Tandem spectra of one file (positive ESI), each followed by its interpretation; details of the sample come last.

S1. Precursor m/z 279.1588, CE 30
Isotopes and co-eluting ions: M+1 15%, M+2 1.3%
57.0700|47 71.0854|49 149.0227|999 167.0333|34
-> Tentatively MEHP, CCCCC(CC)COC(=O)c1ccccc1C(=O)O (C16H22O4, [M+H]+). Estimated probability 0.66. Eluted at 21.7 min.
Peaks: m/z 149.0227 C8H5O3+ (loss of C8H18O); m/z 71.0854 C5H11+; m/z 57.0700 C4H9+
Ranked candidates for C16H22O4 [M+H]+: MEHP, CCCCC(CC)COC(=O)c1ccccc1C(=O)O, p=66%; Octyl hydrogen phthalate, CCCCCCCCOC(=O)c1ccccc1C(=O)O, p=4%; something else, p=30%

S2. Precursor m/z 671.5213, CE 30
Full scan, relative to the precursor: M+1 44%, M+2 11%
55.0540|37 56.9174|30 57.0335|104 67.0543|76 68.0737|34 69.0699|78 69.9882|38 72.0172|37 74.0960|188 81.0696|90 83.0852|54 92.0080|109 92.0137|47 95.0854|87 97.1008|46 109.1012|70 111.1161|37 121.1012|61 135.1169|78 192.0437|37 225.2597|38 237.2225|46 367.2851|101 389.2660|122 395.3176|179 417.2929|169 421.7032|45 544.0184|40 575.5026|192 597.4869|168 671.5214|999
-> Best ion formula, uncertain: C40H72NaO6+. Eluted at 21.7 min.
Peaks: m/z 671.5214 precursor; m/z 597.4869 C39H65O4+ (loss of CH7NaO2); m/z 575.5026 C37H67O4+ (loss of C3H5NaO2); m/z 389.2660 C22H38NaO4+; m/z 135.1169 C10H15+; m/z 121.1012 C9H13+; m/z 111.1161 C8H15+; m/z 109.1012 C8H13+; m/z 97.1008 C7H13+; m/z 95.0854 C7H11+; m/z 83.0852 C6H11+; m/z 81.0696 C6H9+; m/z 69.0699 C5H9+; m/z 67.0543 C5H7+; m/z 57.0335 C3H5O+; m/z 55.0540 C4H7+

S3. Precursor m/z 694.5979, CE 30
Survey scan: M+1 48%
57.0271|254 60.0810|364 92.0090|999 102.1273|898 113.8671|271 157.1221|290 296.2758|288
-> Best ion formula, uncertain: C42H80NO6+. This scan alone may not settle the call. Eluted at 21.7 min.

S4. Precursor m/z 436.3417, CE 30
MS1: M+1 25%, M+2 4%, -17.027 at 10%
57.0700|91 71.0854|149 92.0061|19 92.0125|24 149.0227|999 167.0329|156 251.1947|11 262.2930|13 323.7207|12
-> Ion C26H46NO4+, likely [M+NH4]+ of C26H42O4; structure open. Class: Benzene and substituted derivatives. Estimated probability 0.93. Eluted at 21.7 min.
Peaks: m/z 167.0329 C8H7O4+; m/z 149.0227 C8H5O3+; m/z 71.0854 C5H11+; m/z 57.0700 C4H9+
Ranked candidates for C26H42O4 [M+NH4]+: Dinonyl phthalate, CCCCCCCCCOC(=O)c1ccccc1C(=O)OCCCCCCCCC, p=11%; Octyl decyl phthalate, CCCCCCCCCCOC(=O)c1ccccc1C(=O)OCCCCCCCC, p=5%; 1-O-heptyl 2-O-undecyl benzene-1,2-dicarboxylate, CCCCCCCCCCCOC(=O)c1ccccc1C(=O)OCCCCCCC, p=4%; bis(2-ethylheptyl) benzene-1,2-dicarboxylate, CCCCCC(CC)COC(=O)c1ccccc1C(=O)OCC(CC)CCCCC, p=3%; something else, p=77%

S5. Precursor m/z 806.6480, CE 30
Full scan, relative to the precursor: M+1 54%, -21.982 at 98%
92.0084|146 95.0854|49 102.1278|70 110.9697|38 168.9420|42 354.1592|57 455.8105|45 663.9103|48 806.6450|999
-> Composition C46H89NNaO8+; not identified further. Another ion of the same compound would help confirm this. Eluted at 21.7 min.

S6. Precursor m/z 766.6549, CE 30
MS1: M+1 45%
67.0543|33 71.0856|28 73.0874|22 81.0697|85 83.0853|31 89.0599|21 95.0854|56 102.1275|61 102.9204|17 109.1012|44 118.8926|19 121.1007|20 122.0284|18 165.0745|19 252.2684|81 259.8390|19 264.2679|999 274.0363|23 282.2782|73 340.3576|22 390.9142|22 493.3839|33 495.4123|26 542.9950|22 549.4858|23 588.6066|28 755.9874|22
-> Likely the lipid HexCer 40:1;O2 (C46H89NO8, [M+H-H2O]+). Estimated probability 0.79. Eluted at 21.7 min.
Peaks: m/z 282.2782 C18H36NO+; m/z 264.2679 C18H34N+; m/z 252.2684 C17H34N+; m/z 109.1012 C8H13+; m/z 102.1275 C6H16N+; m/z 95.0854 C7H11+; m/z 81.0697 C6H9+

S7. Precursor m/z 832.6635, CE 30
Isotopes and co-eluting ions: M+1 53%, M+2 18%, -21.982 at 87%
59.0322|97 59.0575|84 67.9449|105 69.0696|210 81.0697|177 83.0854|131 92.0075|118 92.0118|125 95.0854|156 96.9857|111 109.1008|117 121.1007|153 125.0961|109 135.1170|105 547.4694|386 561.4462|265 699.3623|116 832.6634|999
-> Likely the lipid HexCer 42:2;O2 (C48H91NO8, [M+Na]+). Another ion of the same compound would help confirm this. Estimated probability 0.78. Eluted at 21.7 min.
Peaks: m/z 832.6634 precursor; m/z 561.4462 C33H62NaO5+; m/z 135.1170 C10H15+; m/z 125.0961 C8H13O+; m/z 121.1007 C9H13+; m/z 109.1008 C8H13+; m/z 95.0854 C7H11+; m/z 83.0854 C6H11+; m/z 81.0697 C6H9+; m/z 69.0696 C5H9+

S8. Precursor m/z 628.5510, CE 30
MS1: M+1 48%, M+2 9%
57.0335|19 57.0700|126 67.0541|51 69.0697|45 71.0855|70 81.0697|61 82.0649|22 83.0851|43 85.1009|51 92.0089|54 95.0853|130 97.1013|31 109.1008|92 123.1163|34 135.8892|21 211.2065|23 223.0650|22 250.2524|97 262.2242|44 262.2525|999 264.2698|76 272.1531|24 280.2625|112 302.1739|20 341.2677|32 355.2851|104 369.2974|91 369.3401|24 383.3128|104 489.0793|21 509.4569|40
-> Composition C37H74NO6+; not identified further. This scan alone may not settle the call. Estimated probability 0.91. Eluted at 21.7 min.
Peaks: m/z 509.4569 C32H61O4+ (loss of C5H13NO2); m/z 280.2625 C18H34NO+; m/z 262.2525 C18H32N+; m/z 250.2524 C17H32N+; m/z 109.1008 C8H13+; m/z 95.0853 C7H11+; m/z 85.1009 C6H13+; m/z 83.0851 C6H11+; m/z 81.0697 C6H9+; m/z 71.0855 C5H11+; m/z 69.0697 C5H9+; m/z 67.0541 C5H7+; m/z 57.0700 C4H9+

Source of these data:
Species: Mus musculus
Mass spectrometer: Thermo Q Exactive Orbitrap
Preparation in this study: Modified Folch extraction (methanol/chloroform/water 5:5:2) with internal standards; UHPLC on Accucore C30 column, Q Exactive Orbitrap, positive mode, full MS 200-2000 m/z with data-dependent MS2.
Time: 96 h
Strain: 3T3-L1
Treatment: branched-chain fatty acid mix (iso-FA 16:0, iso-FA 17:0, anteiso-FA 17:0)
Material: differentiated adipocytes (cultured cells)
Genotype: wild type
Dose: 100 uM
Data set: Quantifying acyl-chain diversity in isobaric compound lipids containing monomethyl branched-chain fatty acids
